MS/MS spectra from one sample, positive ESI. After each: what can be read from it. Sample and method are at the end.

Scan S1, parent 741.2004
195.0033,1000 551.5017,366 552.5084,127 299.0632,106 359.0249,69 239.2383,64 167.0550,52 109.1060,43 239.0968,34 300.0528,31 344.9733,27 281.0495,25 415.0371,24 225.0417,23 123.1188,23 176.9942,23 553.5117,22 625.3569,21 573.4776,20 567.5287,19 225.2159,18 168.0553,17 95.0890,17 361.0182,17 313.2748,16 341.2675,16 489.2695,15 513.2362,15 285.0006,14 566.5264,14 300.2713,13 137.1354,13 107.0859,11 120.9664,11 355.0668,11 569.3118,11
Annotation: Likely siloxane background ion. This scan alone may not settle the call. RT 542 s.

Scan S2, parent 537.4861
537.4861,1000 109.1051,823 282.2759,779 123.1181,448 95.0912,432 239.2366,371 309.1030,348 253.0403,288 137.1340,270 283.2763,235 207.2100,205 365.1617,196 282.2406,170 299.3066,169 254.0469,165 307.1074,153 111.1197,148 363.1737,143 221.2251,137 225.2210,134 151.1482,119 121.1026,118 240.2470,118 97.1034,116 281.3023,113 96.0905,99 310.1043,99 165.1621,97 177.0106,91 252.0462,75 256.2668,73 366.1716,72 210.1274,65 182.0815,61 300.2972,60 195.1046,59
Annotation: Fragments with one fitting formula: 137.1340 C10H17+, 123.1181 C9H15+, 121.1026 C9H13+. No confident formula. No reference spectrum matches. RT 547 s.

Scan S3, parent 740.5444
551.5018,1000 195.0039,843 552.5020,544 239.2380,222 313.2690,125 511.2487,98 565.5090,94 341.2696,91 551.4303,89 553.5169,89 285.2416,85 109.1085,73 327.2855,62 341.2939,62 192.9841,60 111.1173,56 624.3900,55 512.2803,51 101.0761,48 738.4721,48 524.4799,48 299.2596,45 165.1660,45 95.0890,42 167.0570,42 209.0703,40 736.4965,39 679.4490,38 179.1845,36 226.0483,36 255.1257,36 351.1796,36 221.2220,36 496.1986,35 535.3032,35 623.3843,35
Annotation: Ion formula probably C38H79NO10P+. Class: Glycerophospholipids. RT 554 s.
Peak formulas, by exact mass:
- m/z 111.1173 C8H15+
- m/z 167.0570 C5H11O6+
- m/z 239.2380 C16H31O+
- m/z 285.2416 C17H33O3+
- m/z 299.2596 C18H35O3+
- m/z 341.2696 C20H37O4+
- m/z 552.5020 C34H66NO4+

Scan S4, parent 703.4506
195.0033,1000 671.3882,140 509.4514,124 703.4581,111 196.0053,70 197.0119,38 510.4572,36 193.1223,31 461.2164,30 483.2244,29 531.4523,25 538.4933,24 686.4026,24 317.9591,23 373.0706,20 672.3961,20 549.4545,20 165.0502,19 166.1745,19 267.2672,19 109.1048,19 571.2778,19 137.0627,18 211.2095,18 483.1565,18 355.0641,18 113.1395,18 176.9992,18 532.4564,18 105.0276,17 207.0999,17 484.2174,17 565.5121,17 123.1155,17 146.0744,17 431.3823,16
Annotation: No confident formula. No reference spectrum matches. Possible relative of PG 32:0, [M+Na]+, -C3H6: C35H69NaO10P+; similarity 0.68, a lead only. RT 564 s.

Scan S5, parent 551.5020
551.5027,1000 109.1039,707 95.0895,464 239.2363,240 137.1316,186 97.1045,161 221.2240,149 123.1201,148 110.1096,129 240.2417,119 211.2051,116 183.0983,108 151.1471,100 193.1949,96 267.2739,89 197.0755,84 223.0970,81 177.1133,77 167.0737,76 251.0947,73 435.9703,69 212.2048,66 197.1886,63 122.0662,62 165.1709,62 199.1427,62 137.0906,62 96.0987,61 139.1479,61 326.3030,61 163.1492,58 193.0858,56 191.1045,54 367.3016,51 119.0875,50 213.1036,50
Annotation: Ion formula probably C35H67O4+. RT 565 s.

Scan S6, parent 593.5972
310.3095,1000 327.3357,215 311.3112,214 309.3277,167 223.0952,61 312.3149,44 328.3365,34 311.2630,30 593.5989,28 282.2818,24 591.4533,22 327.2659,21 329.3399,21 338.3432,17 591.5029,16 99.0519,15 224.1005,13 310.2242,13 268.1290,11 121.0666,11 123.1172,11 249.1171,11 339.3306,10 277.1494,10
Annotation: [M+H]+ of C38H76N2O2; probably CCCCCCCCCCCCCCCCCC(=O)NCCNC(=O)CCCCCCCCCCCCCCCCC or a near isomer. Class: Fatty Acyls. RT 575 s.
Candidates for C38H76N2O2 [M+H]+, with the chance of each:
- CCCCCCCCCCCCCCCCCC(=O)NCCNC(=O)CCCCCCCCCCCCCCCCC: 74%
- something else: 26%
Peak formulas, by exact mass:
- m/z 309.3277 C20H41N2+
- m/z 310.3095 C20H40NO+
- m/z 327.3357 C20H43N2O+
- m/z 593.5989 precursor

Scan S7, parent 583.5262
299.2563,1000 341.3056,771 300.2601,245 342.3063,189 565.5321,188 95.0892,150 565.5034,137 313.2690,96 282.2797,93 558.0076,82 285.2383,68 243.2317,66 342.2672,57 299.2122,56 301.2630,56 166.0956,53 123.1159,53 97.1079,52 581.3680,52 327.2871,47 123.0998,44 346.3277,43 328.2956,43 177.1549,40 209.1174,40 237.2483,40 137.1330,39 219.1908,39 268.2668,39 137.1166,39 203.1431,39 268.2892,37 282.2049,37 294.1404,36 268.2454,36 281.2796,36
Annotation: C36H71O5+; most likely C36H70O5 as [M+H]+. No structure assigned. Class: Glycerolipids. RT 577 s.
Peak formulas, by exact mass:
- m/z 123.1159 C9H15+
- m/z 243.2317 C15H31O2+
- m/z 299.2563 C18H35O3+
- m/z 341.3056 C21H41O3+

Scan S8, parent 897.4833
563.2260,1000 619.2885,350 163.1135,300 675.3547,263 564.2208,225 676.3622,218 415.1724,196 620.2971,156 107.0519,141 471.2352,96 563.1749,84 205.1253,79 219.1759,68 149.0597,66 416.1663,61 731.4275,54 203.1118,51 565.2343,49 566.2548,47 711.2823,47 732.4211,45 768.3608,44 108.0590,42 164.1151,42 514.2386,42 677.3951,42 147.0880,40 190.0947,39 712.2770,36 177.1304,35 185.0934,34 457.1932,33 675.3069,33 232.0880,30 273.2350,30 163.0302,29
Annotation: Ion formula probably C53H69O12+. RT 581 s.
Candidates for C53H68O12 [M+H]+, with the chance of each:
- CC(C)(C)c1cc(CCC(=O)OCC(COC(=O)CCc2ccc(O)cc2)(COC(=O)CCc2ccc(O)cc2)COC(=O)CCc2cc(C(C)(C)C)c(O)c(C(C)(C)C)c2)ccc1O (in silico): 14%
- something else: 86%
Peak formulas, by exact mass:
- m/z 149.0597 C9H9O2+
- m/z 163.1135 C11H15O+
- m/z 219.1759 C15H23O+
- m/z 415.1724 C30H23O2+
- m/z 563.2260 C32H35O9+
- m/z 565.2343 C28H37O12+
- m/z 619.2885 C36H43O9+
- m/z 675.3547 C40H51O9+
- m/z 677.3951 C37H57O11+
- m/z 711.2823 C41H43O11+
- m/z 731.4275 C48H59O6+

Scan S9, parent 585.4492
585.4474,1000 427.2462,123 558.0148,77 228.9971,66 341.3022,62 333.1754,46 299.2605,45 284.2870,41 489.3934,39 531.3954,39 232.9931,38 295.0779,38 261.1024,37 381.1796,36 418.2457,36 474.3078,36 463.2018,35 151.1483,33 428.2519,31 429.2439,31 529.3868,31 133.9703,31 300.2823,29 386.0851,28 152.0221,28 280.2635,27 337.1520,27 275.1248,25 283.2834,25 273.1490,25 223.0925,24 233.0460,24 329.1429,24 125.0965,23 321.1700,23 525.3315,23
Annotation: The ion is C35H62NaO5+. This ion alone may not settle the call. RT 583 s.

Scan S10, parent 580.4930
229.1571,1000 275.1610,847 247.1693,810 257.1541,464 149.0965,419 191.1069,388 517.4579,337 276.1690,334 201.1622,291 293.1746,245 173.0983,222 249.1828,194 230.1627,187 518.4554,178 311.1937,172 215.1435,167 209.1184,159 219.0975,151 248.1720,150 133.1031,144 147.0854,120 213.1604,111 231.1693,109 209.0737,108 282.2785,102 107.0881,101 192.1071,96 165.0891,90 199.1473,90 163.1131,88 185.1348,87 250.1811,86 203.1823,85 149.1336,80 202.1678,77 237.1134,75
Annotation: Ion formula probably C35H66NO5+. This ion alone may not settle the call. RT 586 s.

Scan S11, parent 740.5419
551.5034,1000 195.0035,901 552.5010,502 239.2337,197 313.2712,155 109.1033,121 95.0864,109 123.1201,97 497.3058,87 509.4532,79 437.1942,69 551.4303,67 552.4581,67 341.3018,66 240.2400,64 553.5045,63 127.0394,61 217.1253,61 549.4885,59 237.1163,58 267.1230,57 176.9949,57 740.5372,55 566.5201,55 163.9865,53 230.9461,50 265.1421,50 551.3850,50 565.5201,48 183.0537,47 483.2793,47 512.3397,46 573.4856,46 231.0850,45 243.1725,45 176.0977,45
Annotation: Ion formula probably C38H79NO10P+. This ion alone may not settle the call. RT 589 s.
Peak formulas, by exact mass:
- m/z 95.0864 C7H11+
- m/z 127.0394 C6H7O3+
- m/z 176.9949 C5H6O5P+
- m/z 231.0850 C10H15O6+
- m/z 265.1421 C15H21O4+
- m/z 267.1230 C14H19O5+
- m/z 549.4885 C35H65O4+
- m/z 551.5034 C35H67O4+
- m/z 552.5010 C34H66NO4+
- m/z 565.5201 C36H69O4+
- m/z 740.5372 precursor

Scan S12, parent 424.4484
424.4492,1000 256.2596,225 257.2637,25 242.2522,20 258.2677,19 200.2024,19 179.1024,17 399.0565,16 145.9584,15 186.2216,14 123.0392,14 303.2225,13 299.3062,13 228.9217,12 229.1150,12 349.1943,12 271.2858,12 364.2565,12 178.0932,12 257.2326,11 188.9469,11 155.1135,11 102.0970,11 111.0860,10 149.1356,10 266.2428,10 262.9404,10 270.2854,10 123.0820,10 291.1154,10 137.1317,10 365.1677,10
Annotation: Ion formula probably C28H58NO+. RT 593 s.

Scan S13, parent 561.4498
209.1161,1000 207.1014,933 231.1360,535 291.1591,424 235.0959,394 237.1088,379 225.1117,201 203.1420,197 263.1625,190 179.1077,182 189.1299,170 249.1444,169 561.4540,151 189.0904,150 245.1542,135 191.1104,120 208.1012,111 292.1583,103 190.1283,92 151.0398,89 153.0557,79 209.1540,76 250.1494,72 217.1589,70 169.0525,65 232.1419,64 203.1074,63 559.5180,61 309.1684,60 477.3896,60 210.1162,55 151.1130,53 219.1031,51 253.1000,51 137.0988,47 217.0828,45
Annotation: C35H61O5+; most likely C35H60O5 as [M+H]+. No structure assigned. RT 597 s.
Peak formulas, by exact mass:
- m/z 151.0398 C8H7O3+
- m/z 151.1130 C10H15O+
- m/z 153.0557 C8H9O3+
- m/z 179.1077 C11H15O2+
- m/z 189.0904 C12H13O2+
- m/z 203.1074 C13H15O2+
- m/z 203.1420 C14H19O+
- m/z 207.1014 C12H15O3+
- m/z 209.1161 C12H17O3+
- m/z 209.1540 C13H21O2+
- m/z 217.1589 C15H21O+
- m/z 219.1031 C13H15O3+
- m/z 225.1117 C12H17O4+
- m/z 235.0959 C13H15O4+
- m/z 245.1542 C16H21O2+
- m/z 263.1625 C16H23O3+
- m/z 291.1591 C17H23O4+
- m/z 309.1684 C17H25O5+
- m/z 561.4540 precursor

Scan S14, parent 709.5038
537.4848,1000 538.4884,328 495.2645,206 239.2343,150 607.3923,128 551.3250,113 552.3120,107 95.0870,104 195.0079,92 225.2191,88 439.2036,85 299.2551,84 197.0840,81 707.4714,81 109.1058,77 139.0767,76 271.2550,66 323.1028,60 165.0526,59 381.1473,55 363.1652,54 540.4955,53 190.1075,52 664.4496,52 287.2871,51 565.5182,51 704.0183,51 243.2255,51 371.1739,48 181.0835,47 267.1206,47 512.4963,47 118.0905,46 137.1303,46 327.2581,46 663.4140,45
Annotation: C37H74O10P+; most likely C37H73O10P as [M+H]+. No structure assigned. Class: Glycerophospholipids. RT 607 s.
Peak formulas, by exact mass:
- m/z 95.0870 C7H11+
- m/z 139.0767 C8H11O2+
- m/z 323.1028 C16H20O5P+
- m/z 565.5182 C36H69O4+

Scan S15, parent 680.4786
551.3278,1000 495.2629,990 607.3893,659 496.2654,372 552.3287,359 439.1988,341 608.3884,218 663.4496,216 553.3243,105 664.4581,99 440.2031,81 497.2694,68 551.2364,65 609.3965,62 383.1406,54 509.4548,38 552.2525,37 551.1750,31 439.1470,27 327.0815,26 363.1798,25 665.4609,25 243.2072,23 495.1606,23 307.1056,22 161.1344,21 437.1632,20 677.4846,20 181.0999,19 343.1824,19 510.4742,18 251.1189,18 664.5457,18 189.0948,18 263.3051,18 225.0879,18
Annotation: Ion formula probably C42H67NO4P+. Class: Organic phosphoric acids and derivatives. RT 616 s.
Peak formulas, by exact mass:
- m/z 383.1406 C22H24O4P+
- m/z 495.2629 C30H40O4P+
- m/z 551.3278 C34H48O4P+
- m/z 607.3893 C38H56O4P+
- m/z 608.3884 C37H55NO4P+
- m/z 663.4496 C42H64O4P+

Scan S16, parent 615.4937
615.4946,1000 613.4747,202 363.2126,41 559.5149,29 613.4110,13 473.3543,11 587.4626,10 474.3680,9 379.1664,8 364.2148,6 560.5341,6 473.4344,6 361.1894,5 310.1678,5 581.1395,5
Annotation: Ranked ion formulas (unconfirmed): C34H67N2O7+ 0.16. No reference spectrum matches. RT 626 s.

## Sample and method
Species: Bacillus subtilis
Mass spectrometer: maXis
Study design: Bacillus subtilis EA-CB0015 morphotype strains (ML, S, T, and the combined MLDT) were compared with the wild type. Intracellular and extracellular methanol-water extracts were profiled by LC-MS/MS to see how metabolite profiles differ between morphotypes.
Strain: EA-CB0015
Genotype: morphotype S
Dataset: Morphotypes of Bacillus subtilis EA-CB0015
Keywords: Bacillus subtilis, Morphotype B. subtilis
